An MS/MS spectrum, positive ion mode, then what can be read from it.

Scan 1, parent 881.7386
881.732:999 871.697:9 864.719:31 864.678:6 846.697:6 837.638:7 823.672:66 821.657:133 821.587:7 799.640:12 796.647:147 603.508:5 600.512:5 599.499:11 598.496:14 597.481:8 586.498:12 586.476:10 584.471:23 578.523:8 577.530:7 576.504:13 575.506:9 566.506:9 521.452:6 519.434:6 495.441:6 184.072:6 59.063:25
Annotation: Ion formula probably C55H97N2O6+. This ion alone may not settle the call. (p = 0.73). Eluted at 9.7 min.

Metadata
Organism: Homo sapiens
Sample: material: plasma; clinical group: scleroderma, low risk of PAH; treatment: rest; method: reversed-phase LC-MS, positive mode, QTOF
Title: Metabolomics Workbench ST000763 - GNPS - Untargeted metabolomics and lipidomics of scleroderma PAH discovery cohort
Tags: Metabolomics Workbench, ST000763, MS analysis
